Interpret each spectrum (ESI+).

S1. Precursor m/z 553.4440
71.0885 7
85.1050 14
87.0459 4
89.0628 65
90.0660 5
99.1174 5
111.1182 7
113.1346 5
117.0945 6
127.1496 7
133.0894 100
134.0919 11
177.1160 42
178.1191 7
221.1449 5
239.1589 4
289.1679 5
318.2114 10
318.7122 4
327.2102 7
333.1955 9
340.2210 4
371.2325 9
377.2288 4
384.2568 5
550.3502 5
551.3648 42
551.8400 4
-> Tentative composition C28H61N2O8+. This ion alone may not settle the call. Estimated probability 0.88. Retention time: 7.3 min.
Peak assignments: m/z 87.0459 C4H7O2+; m/z 99.1174 C7H15+; m/z 111.1182 C8H15+; m/z 127.1496 C9H19+; m/z 327.2102 C13H31N2O7+; m/z 384.2568 C17H38NO8+

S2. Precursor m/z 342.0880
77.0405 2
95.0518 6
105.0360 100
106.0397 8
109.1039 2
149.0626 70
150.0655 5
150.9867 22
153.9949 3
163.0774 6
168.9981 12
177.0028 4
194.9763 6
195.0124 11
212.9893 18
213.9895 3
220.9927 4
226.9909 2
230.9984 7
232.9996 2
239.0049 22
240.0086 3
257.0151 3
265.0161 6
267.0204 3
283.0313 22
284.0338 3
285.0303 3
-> Unassigned. Retention time: 6.0 min.

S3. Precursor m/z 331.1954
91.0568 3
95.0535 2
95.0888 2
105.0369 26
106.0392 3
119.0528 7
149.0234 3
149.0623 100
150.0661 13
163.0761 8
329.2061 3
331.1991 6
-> Ranked ion formulas (unconfirmed): C17H31O4S+ 0.12. Retention time: 6.4 min.

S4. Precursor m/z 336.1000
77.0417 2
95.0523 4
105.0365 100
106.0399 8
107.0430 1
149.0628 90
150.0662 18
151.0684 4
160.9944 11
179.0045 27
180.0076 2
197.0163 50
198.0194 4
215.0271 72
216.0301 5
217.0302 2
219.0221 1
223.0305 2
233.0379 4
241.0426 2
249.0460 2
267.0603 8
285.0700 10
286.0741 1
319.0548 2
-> Ranked ion formulas (unconfirmed): C15H18N3O4S+ 0.26. Retention time: 6.1 min.

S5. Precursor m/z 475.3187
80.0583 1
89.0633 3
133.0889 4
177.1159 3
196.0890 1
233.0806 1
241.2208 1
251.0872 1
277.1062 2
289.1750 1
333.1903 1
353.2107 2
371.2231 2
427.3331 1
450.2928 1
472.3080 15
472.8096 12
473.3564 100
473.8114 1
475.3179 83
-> Tentative composition C27H43N2O5+. The call may need more than this one scan. Much of the strong signal is not assigned to this ion. Retention time: 7.2 min.

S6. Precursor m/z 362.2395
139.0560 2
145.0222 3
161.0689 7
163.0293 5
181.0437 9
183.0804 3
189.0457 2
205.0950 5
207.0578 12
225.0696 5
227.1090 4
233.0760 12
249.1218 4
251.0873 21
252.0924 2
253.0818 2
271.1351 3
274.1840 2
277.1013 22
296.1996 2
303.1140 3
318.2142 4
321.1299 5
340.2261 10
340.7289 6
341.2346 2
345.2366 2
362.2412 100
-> Likely calcium adduct ion: CaC17H39N2OCl+. Estimated probability 0.65. Retention time: 7.4 min.

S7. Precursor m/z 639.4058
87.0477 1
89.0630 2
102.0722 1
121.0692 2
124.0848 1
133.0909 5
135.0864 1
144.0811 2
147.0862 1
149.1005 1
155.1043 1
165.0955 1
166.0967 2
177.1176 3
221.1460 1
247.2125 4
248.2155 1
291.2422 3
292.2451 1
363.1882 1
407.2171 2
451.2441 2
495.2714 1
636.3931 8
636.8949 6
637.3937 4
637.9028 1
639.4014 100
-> Tentative composition C33H60NaO10+. A better scan would help confirm this. Retention time: 7.0 min.

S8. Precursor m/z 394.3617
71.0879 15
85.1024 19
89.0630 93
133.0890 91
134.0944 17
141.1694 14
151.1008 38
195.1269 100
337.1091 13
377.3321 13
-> Precursor loses NH3 to 377.3321. By mass alone: 85.1024 C6H13+. Retention time: 7.6 min.

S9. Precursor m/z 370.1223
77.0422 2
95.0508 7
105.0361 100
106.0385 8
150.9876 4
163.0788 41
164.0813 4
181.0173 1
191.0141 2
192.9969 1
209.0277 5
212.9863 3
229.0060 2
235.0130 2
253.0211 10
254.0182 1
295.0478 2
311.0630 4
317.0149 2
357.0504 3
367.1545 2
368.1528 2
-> Ranked ion formulas (unconfirmed): C16H21FN3O4S+ 0.69; C19H20N3O3S+ 0.28. Top candidate: [M+H]+ of C16H20FN3O4S. Retention time: 6.7 min.

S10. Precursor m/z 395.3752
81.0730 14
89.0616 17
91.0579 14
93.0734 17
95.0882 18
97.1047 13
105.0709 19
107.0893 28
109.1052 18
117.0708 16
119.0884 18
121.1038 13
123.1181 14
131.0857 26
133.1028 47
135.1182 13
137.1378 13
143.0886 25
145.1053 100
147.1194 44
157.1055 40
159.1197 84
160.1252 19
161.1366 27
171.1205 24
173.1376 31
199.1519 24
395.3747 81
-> By mass alone: 135.1182 C10H15+, 123.1181 C9H15+, 89.0616 C4H9O2+. Possible markers: 89.0616 (polyethylene glycol unit). Retention time: 7.8 min.

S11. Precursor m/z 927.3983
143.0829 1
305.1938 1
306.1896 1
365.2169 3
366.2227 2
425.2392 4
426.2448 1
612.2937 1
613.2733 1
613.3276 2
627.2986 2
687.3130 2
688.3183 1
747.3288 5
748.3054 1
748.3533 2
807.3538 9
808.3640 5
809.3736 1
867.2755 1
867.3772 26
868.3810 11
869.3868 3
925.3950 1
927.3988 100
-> Precursor loses C2H4O2 to 867.3772, C6H12O6 to 747.3288. Retention time: 5.9 min.

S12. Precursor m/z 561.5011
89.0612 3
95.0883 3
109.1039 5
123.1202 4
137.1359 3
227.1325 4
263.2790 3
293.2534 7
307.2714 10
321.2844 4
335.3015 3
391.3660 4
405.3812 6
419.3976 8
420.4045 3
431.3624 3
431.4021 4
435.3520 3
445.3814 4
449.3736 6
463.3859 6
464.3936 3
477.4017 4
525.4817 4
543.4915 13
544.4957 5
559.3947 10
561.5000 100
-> Precursor loses H2O to 543.4915, 2 H2O to 525.4817. By mass alone: 89.0612 C4H9O2+. Possible markers: 89.0612 (polyethylene glycol unit). Retention time: 6.8 min.

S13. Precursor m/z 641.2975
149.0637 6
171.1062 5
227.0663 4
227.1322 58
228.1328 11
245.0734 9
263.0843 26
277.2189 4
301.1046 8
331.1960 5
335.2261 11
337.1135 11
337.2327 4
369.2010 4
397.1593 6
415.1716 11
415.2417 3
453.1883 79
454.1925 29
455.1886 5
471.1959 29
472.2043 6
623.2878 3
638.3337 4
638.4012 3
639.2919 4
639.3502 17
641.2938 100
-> Ranked ion formulas (unconfirmed): C36H41N4O7+ 0.12. Retention time: 5.8 min.

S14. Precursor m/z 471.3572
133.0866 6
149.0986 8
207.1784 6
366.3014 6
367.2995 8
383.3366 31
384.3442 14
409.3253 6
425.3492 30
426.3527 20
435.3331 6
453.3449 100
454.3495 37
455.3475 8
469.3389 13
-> Tentative composition C29H47N2O3+. A better scan would help confirm this. Estimated probability 0.88. Retention time: 7.8 min.
Peak assignments: m/z 366.3014 C22H40NO3+; m/z 409.3253 C27H41N2O+ (loss of C2H6O2); m/z 425.3492 C28H45N2O+ (loss of CH2O2); m/z 435.3331 C29H43N2O+ (loss of 2 H2O); m/z 453.3449 C29H45N2O2+ (loss of H2O)

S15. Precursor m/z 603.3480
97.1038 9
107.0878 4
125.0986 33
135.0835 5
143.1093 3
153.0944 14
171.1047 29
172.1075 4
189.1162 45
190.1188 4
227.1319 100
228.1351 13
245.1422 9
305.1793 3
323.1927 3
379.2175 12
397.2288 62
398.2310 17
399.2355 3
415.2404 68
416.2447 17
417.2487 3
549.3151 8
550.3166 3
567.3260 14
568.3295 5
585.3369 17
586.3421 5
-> Precursor loses H2O to 585.3369, 2 H2O to 567.3260. Retention time: 5.8 min.

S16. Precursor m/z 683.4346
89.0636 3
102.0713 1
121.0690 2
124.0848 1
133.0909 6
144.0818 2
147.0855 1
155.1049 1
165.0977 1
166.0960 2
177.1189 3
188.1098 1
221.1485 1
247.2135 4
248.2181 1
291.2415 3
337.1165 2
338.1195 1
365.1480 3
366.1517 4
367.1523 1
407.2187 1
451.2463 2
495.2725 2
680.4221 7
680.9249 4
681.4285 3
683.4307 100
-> Tentative composition C35H64NaO11+. A better scan would help confirm this. Retention time: 6.9 min.

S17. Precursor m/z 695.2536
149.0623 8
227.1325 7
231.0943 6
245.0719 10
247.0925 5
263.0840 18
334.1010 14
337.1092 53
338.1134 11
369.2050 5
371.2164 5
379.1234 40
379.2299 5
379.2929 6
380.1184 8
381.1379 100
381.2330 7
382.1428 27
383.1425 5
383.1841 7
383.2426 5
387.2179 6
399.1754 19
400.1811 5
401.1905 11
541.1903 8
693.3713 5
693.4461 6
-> Ranked ion formulas (unconfirmed): C28H43N2O18+ 0.09. Retention time: 6.0 min.

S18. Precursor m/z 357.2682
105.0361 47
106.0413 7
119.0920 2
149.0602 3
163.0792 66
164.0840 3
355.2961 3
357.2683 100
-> Ranked ion formulas (unconfirmed): C18H37N4OS+ 0.32. Retention time: 6.5 min.

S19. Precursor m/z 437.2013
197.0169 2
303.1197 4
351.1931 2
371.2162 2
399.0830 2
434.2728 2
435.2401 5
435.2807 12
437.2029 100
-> Tentative composition C23H30N2NaO5+. This ion alone may not settle the call. Retention time: 5.8 min.

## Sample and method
Source: Homo sapiens
Acquired on: maXis
Preparation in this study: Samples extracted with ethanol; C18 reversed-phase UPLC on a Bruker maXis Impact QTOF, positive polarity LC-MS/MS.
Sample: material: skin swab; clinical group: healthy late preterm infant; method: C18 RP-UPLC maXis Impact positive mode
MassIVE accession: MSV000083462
